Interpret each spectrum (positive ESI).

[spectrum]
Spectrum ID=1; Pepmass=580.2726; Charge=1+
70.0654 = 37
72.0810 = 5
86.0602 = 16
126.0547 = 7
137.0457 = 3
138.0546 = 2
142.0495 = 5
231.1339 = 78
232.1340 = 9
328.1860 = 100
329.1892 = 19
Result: Fragments with one fitting formula: 86.0602 C4H8NO+, 72.0810 C4H10N+, 70.0654 C4H8N+. Possible markers: 70.0654 (proline immonium). Retention 27 s.

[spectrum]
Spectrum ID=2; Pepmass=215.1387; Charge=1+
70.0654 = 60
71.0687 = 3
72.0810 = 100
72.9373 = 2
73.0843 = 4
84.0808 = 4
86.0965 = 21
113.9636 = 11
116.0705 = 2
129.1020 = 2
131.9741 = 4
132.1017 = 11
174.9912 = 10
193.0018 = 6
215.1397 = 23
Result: Composition C10H19N2O3+; not identified further. Class: Carboxylic acids and derivatives. This scan alone may not settle the call. Retention 23 s.
Peaks: 70.0654: C4H8N+ | 72.0810: C4H10N+ | 86.0965: C5H12N+ | 132.1017: C6H14NO2+ loss of C4H5NO | 215.1397: precursor

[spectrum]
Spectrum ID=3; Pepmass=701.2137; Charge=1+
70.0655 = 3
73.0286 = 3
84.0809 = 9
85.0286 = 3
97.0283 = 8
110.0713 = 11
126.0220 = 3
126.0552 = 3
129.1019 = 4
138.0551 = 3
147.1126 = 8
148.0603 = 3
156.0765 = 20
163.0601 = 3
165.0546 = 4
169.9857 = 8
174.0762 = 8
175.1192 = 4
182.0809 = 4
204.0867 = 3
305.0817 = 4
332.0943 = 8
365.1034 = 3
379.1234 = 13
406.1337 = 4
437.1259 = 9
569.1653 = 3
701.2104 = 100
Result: Fragments with one fitting formula: 156.0765 C6H10N3O2+, 147.1126 C6H15N2O2+, 138.0551 C7H8NO2+, 126.0552 C6H8NO2+, 97.0283 C5H5O2+, 85.0286 C4H5O2+, 84.0809 C5H10N+, 73.0286 C3H5O2+, 70.0655 C4H8N+. Possible markers: 84.0809 (lysine or pipecolate immonium), 70.0655 (proline immonium). Retention 19 s.

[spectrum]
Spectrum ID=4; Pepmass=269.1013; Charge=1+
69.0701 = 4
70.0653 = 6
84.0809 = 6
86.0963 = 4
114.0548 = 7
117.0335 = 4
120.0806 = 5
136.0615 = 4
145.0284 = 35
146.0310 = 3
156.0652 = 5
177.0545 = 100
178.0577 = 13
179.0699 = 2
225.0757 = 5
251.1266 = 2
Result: [M+H]+ of C13H16O6; a weak lead is 1-feruloyl-glycerol, COc1cc(C=CC(=O)OCC(O)CO)ccc1O or something close to it. Class: Cinnamic acids and derivatives. Retention 142 s.
Ranked candidates for C13H16O6 [M+H]+: 1-feruloyl-glycerol, COc1cc(C=CC(=O)OCC(O)CO)ccc1O, p=0.42 | not listed, p=0.58
Peaks: 145.0284: C9H5O2+ | 177.0545: C10H9O3+ loss of C3H8O3 | 225.0757: C11H13O5+ loss of C2H4O

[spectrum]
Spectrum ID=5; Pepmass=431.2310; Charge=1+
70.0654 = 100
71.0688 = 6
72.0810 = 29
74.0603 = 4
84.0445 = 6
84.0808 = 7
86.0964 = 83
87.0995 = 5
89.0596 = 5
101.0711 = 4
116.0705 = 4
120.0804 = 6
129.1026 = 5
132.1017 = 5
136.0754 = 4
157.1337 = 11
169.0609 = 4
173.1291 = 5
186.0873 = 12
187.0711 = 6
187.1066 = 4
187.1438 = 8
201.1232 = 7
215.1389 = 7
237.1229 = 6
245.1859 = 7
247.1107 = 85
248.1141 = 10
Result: [M+H]+ of C19H34N4O5S; a weak lead is CSCCC(NC(=O)C1CCCN1C(=O)C(CC(C)C)NC(=O)C(C)N)C(=O)O or something close to it. Class: Polypeptides. Retention 132 s.
Ranked candidates for C19H34N4O5S [M+H]+: CCC(C)C(NC(=O)C(C)N)C(=O)N1CCCC1C(=O)NC(CCSC)C(=O)O, p=0.26 | CSCCC(NC(=O)C1CCCN1C(=O)C(CC(C)C)NC(=O)C(C)N)C(=O)O, p=0.16 | not listed, p=0.58
Peaks: 70.0654: C4H8N+ | 72.0810: C4H10N+ | 74.0603: C3H8NO+ | 84.0445: C4H6NO+ | 84.0808: C5H10N+ | 86.0964: C5H12N+ | 116.0705: C5H10NO2+ | 120.0804: C8H10N+ | 129.1026: C6H13N2O+ | 132.1017: C6H14NO2+ | 157.1337: C8H17N2O+ | 169.0609: C7H9N2O3+ | 173.1291: C8H17N2O2+ | 186.0873: C7H12N3O3+ | 187.0711: C7H11N2O4+ | 187.1066: C8H15N2O3+ | 187.1438: C9H19N2O2+ | 201.1232: C9H17N2O3+ | 215.1389: C10H19N2O3+ | 237.1229: C12H17N2O3+ | 245.1859: C12H25N2O3+ | 247.1107: C10H19N2O3S+

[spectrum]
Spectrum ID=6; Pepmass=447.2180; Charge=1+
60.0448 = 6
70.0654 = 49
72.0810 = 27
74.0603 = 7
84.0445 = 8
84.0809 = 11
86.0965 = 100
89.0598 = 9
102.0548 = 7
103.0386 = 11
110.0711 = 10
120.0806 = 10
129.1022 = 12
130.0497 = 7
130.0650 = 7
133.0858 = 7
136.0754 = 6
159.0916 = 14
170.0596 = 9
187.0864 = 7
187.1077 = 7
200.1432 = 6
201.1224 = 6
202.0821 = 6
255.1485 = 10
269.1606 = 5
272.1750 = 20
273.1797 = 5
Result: Best ion formula, uncertain: C20H32N4NaO6+. This ion alone may not settle the call. Retention 130 s.
Peaks: 60.0448: C2H6NO+ | 70.0654: C4H8N+ | 72.0810: C4H10N+ | 74.0603: C3H8NO+ | 84.0445: C4H6NO+ | 84.0809: C5H10N+ | 86.0965: C5H12N+ | 89.0598: C4H9O2+ | 102.0548: C4H8NO2+ | 103.0386: C4H7O3+ | 110.0711: C5H8N3+ | 120.0806: C8H10N+ | 129.1022: C6H13N2O+ | 130.0497: C5H8NO3+ | 130.0650: C9H8N+ | 133.0858: C6H13O3+ | 136.0754: C8H10NO+ | 159.0916: C10H11N2+ | 170.0596: C11H8NO+ | 187.0864: C11H11N2O+ | 187.1077: C8H15N2O3+ | 200.1432: C14H18N+ | 201.1224: C9H17N2O3+ | 202.0821: C7H12N3O4+ | 255.1485: C16H19N2O+ | 269.1606: C12H21N4O3+ | 272.1750: C16H22N3O+

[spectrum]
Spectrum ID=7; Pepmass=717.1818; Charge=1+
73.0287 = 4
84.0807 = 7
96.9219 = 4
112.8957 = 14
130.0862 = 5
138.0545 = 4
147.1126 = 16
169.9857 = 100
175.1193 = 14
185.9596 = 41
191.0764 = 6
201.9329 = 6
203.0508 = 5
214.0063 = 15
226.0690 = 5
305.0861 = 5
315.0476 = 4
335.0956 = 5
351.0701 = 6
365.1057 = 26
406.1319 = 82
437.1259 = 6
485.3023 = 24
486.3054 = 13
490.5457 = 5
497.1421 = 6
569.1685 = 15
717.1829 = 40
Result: Fragments with one fitting formula: 147.1126 C6H15N2O2+, 84.0807 C5H10N+. Retention 18 s.

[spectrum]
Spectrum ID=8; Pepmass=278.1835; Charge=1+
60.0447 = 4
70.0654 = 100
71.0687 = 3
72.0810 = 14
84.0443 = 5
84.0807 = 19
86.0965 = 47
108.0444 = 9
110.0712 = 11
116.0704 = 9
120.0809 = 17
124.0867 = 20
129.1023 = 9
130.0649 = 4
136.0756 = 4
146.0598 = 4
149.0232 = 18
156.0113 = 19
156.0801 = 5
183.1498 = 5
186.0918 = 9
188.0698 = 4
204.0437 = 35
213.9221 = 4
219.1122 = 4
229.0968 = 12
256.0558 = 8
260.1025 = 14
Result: Fragments with one fitting formula: 129.1023 C6H13N2O+, 124.0867 C6H10N3+, 116.0704 C5H10NO2+, 86.0965 C5H12N+, 84.0807 C5H10N+, 72.0810 C4H10N+, 70.0654 C4H8N+. Possible markers: 86.0965 (leucine or isoleucine immonium), 84.0807 (lysine or pipecolate immonium), 70.0654 (proline immonium). Retention 89 s.

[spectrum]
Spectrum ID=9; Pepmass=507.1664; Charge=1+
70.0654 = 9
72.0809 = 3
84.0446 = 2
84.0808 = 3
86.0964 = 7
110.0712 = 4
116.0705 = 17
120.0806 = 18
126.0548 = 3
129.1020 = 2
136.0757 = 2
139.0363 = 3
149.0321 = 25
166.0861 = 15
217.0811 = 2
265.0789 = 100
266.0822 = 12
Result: [2M+Na]+ of C10H14N2O5; best candidate, uncertain: Thymidine, Cc1cn(C2CC(O)C(CO)O2)c(=O)[nH]c1=O. This ion alone may not settle the call. Retention 30 s.
Peaks: 70.0654: C4H8N+ | 86.0964: C5H12N+ | 116.0705: C5H10NO2+ | 120.0806: C8H10N+ | 149.0321: C5H6N2NaO2+ | 166.0861: C9H12NO2+

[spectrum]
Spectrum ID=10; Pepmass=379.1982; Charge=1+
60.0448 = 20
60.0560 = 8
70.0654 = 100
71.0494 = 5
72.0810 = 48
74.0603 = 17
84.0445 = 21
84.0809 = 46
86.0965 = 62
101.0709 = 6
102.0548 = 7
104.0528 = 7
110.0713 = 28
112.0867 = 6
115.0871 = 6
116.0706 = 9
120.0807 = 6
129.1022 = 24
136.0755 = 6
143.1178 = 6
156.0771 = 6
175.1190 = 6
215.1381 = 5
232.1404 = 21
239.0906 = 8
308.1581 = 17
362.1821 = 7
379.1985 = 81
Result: Fragments with one fitting formula: 143.1178 C7H15N2O+, 129.1022 C6H13N2O+, 120.0807 C8H10N+, 116.0706 C5H10NO2+, 115.0871 C5H11N2O+, 112.0867 C5H10N3+, 102.0548 C4H8NO2+, 101.0709 C4H9N2O+, 86.0965 C5H12N+, 84.0809 C5H10N+, 84.0445 C4H6NO+, 74.0603 C3H8NO+, 72.0810 C4H10N+, 71.0494 C4H7O+, 70.0654 C4H8N+, 60.0448 C2H6NO+. Possible markers: 86.0965 (leucine or isoleucine immonium), 84.0809 (lysine or pipecolate immonium), 84.0445 (glutamate or glutamine fragment). Retention 36 s.

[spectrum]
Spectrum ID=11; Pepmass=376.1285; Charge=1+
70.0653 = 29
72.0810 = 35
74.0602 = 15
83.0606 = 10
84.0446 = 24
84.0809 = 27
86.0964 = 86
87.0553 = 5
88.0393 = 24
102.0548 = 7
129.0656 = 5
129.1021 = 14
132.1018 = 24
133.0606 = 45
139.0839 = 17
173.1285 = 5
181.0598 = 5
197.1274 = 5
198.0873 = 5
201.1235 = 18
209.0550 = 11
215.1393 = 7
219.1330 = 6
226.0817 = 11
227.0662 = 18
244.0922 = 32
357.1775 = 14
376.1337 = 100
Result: Fragments with one fitting formula: 173.1285 C8H17N2O2+, 129.0656 C5H9N2O2+, 102.0548 C4H8NO2+, 88.0393 C3H6NO2+, 87.0553 C3H7N2O+, 86.0964 C5H12N+, 84.0809 C5H10N+, 84.0446 C4H6NO+, 83.0606 C4H7N2+, 74.0602 C3H8NO+, 72.0810 C4H10N+, 70.0653 C4H8N+. Possible markers: 86.0964 (leucine or isoleucine immonium), 84.0809 (lysine or pipecolate immonium), 84.0446 (glutamate or glutamine fragment). Retention 44 s.

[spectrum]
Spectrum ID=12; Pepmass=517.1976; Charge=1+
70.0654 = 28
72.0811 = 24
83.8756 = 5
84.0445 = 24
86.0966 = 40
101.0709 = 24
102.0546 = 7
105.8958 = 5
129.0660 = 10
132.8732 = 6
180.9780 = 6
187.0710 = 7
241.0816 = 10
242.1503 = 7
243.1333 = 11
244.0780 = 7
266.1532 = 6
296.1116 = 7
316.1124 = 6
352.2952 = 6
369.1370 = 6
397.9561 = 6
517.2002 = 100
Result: Best ion formula, uncertain: C20H34N2NaO12+. This ion alone may not settle the call. Retention 78 s.
Peaks: 70.0654: C4H8N+ | 72.0811: C4H10N+ | 84.0445: C4H6NO+ | 86.0966: C5H12N+ | 101.0709: C4H9N2O+ | 102.0546: C4H8NO2+ | 129.0660: C5H9N2O2+ | 187.0710: C7H11N2O4+ | 241.0816: C10H13N2O5+ | 242.1503: C14H21NNaO+ | 243.1333: C11H19N2O4+ | 244.0780: C8H15NNaO6+ | 266.1532: C18H20NO+ | 517.2002: precursor

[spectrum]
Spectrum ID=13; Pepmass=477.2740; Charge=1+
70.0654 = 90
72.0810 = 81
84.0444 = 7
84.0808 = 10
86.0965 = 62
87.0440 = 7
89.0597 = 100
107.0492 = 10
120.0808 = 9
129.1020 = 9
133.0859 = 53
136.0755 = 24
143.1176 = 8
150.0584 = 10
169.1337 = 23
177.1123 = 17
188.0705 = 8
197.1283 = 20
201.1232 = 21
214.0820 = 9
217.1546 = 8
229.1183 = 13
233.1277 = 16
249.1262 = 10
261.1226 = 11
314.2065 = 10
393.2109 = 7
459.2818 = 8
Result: Fragments with one fitting formula: 169.1337 C9H17N2O+, 133.0859 C6H13O3+, 120.0808 C8H10N+, 107.0492 C7H7O+, 89.0597 C4H9O2+, 87.0440 C4H7O2+, 86.0965 C5H12N+, 84.0808 C5H10N+, 84.0444 C4H6NO+, 72.0810 C4H10N+, 70.0654 C4H8N+. Possible markers: 133.0859 (polyethylene glycol unit), 89.0597 (polyethylene glycol unit), 86.0965 (leucine or isoleucine immonium). Retention 135 s.

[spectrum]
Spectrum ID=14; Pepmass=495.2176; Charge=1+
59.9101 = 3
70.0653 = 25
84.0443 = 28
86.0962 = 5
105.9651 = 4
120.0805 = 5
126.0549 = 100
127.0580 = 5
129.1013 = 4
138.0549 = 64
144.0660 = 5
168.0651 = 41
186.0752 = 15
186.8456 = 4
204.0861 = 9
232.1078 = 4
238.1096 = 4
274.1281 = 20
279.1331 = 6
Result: Ion C20H35N2O12+, likely [M+H]+ of C20H34N2O12; structure open. Class: Organooxygen compounds. Retention 47 s.
Peaks: 70.0653: C4H8N+ | 84.0443: C4H6NO+ | 86.0962: C5H12N+ | 120.0805: C8H10N+ | 126.0549: C6H8NO2+ | 138.0549: C7H8NO2+ | 144.0660: C6H10NO3+ | 168.0651: C8H10NO3+ | 186.0752: C8H12NO4+ | 204.0861: C8H14NO5+ | 274.1281: C12H20NO6+

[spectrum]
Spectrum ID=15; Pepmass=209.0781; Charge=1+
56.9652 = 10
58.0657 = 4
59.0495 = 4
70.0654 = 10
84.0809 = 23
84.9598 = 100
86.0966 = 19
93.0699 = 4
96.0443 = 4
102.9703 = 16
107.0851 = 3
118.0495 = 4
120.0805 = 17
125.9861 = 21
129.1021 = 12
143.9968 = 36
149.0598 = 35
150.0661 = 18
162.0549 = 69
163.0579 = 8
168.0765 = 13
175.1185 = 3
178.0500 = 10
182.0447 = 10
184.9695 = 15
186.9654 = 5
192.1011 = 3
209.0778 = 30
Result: Fragments with one fitting formula: 168.0765 C7H10N3O2+, 70.0654 C4H8N+. Retention 90 s.

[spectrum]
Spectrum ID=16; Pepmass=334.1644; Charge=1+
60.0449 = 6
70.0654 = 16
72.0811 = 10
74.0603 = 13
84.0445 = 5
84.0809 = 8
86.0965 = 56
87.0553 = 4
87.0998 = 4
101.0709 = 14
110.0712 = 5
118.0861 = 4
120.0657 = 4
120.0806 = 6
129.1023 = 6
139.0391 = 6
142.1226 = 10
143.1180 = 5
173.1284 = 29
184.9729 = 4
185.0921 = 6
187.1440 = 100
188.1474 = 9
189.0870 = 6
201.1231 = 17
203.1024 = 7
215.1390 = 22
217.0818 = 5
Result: Fragments with one fitting formula: 142.1226 C8H16NO+, 139.0391 C7H7O3+, 129.1023 C6H13N2O+, 120.0806 C8H10N+, 101.0709 C4H9N2O+, 86.0965 C5H12N+, 84.0809 C5H10N+, 74.0603 C3H8NO+, 72.0811 C4H10N+, 70.0654 C4H8N+, 60.0449 C2H6NO+. Possible markers: 86.0965 (leucine or isoleucine immonium), 70.0654 (proline immonium). Retention 29 s.

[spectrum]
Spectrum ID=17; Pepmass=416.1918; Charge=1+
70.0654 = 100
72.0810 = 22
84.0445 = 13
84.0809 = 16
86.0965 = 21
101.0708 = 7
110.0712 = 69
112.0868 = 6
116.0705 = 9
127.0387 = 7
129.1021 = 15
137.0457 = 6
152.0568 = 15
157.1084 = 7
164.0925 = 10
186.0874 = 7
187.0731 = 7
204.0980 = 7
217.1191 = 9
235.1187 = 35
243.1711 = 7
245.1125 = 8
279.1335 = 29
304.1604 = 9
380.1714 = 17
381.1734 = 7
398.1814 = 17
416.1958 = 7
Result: [M+H]+ of C20H25N5O5; a weak lead is NC(Cc1cnc[nH]1)C(=O)N1CCCC1C(=O)NC(Cc1ccc(O)cc1)C(=O)O or something close to it. Retention 27 s.
Ranked candidates for C20H25N5O5 [M+H]+: NC(Cc1cnc[nH]1)C(=O)N1CCCC1C(=O)NC(Cc1ccc(O)cc1)C(=O)O, p=0.66 | O=C(O)C(Cc1ccc(O)cc1)NC(=O)C(Cc1cnc[nH]1)NC(=O)C1CCCN1, p=0.03 | not listed, p=0.31
Peaks: 70.0654: C4H8N+ | 72.0810: C4H10N+ | 84.0445: C4H6NO+ | 84.0809: C5H10N+ | 86.0965: C5H12N+ | 101.0708: C4H9N2O+ | 110.0712: C5H8N3+ | 112.0868: C5H10N3+ | 116.0705: C5H10NO2+ | 127.0387: C6H7O3+ | 129.1021: C6H13N2O+ | 137.0457: C5H5N4O+ | 152.0568: C5H6N5O+ | 157.1084: C6H13N4O+ | 186.0874: C7H12N3O3+ | 204.0980: C7H14N3O4+ | 217.1191: C9H17N2O4+ | 235.1187: C11H15N4O2+ | 245.1125: C10H17N2O5+ | 279.1335: C14H19N2O4+ | 380.1714: C20H22N5O3+ loss of 2 H2O | 398.1814: C20H24N5O4+ loss of H2O | 416.1958: precursor

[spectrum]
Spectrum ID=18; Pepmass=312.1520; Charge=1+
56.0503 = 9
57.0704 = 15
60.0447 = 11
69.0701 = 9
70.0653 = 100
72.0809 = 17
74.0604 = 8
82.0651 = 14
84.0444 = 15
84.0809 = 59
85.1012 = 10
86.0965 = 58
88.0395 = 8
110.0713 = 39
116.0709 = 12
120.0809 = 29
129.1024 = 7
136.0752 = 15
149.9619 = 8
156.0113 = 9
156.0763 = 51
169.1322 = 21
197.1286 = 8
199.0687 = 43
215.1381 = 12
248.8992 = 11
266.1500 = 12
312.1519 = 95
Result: Ion C12H23N3NaO5+, likely [M+Na]+ of C12H23N3O5; structure open. This ion alone may not settle the call. Retention 45 s.
Peaks: 56.0503: C3H6N+ | 57.0704: C4H9+ | 60.0447: C2H6NO+ | 69.0701: C5H9+ | 70.0653: C4H8N+ | 72.0809: C4H10N+ | 74.0604: C3H8NO+ | 82.0651: C5H8N+ | 84.0444: C4H6NO+ | 84.0809: C5H10N+ | 85.1012: C6H13+ | 86.0965: C5H12N+ | 88.0395: C3H6NO2+ | 110.0713: C5H8N3+ | 116.0709: C5H10NO2+ | 120.0809: C8H10N+ | 129.1024: C6H13N2O+ | 136.0752: C8H10NO+ | 156.0763: C6H10N3O2+ | 197.1286: C10H17N2O2+ | 199.0687: C6H12N2NaO4+ | 215.1381: C10H19N2O3+ loss of C2H4NNaO2 | 312.1519: precursor

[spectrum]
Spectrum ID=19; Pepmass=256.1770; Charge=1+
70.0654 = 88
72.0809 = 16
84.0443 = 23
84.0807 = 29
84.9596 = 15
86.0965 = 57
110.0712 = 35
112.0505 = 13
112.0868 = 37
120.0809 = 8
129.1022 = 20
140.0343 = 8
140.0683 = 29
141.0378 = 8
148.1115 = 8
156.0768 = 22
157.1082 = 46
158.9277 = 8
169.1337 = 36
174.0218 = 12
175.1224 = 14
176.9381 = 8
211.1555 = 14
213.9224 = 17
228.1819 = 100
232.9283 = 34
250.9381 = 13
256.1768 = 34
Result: Neutral losses: CO to 228.1819, CH3NO to 211.1555. Fragments with one fitting formula: 169.1337 C9H17N2O+, 157.1082 C6H13N4O+, 148.1115 C10H14N+, 129.1022 C6H13N2O+, 120.0809 C8H10N+, 112.0868 C5H10N3+, 110.0712 C5H8N3+, 86.0965 C5H12N+, 84.0807 C5H10N+, 72.0809 C4H10N+, 70.0654 C4H8N+. Possible markers: 110.0712 (histidine immonium), 86.0965 (leucine or isoleucine immonium), 84.0807 (lysine or pipecolate immonium). Candidate ion formulas, none certain: C11H22N5O2+, score 0.14. Retention 44 s.

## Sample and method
Species: Mus musculus
Instrument: Q Exactive
Preparation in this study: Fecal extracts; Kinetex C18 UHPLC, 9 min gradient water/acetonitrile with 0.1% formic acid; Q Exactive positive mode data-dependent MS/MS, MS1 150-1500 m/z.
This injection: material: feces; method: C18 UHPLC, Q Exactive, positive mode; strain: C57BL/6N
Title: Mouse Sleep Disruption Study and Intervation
